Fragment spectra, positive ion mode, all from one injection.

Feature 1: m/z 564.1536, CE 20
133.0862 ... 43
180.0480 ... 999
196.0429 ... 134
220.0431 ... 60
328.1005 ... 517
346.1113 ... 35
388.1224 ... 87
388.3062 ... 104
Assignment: Candidate ion formulas, none certain: C26H30NO11S+ (score 0.67, explains 88%). Assuming C26H30NO11S+: assigned ions: 388.1224 C20H22NO5S+, 328.1005 C18H18NO3S+, 220.0431 C11H10NO2S+, 196.0429 C9H10NO2S+, 180.0480 C9H10NOS+, 133.0862 C6H13O3+.

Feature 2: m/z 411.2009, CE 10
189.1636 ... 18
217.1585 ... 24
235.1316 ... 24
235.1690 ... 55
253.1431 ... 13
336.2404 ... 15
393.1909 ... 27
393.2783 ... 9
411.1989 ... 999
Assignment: Precursor loses H2O to 393.1909, C6H8O6 to 235.1690. Candidate ion formulas, none certain: C21H31O8+ (score 0.82, explains 68%). The first would be C21H30O8 as [M+H]+. Assuming C21H31O8+: assigned ions: 393.1909 C21H29O7+, 253.1431 C14H21O4+, 235.1690 C15H23O2+, 217.1585 C15H21O+, 189.1636 C14H21+.

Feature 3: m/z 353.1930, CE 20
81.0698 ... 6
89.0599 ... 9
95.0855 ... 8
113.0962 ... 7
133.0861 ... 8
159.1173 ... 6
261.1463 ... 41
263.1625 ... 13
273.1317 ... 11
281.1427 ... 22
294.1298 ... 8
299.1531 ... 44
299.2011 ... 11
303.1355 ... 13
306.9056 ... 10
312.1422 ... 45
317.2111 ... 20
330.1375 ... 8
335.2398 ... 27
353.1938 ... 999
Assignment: Fragments with one fitting formula: 159.1173 C12H15+, 133.0861 C6H13O3+, 113.0962 C7H13O+, 95.0855 C7H11+, 89.0599 C4H9O2+, 81.0698 C6H9+.

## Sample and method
Study organism: Homo sapiens
Study: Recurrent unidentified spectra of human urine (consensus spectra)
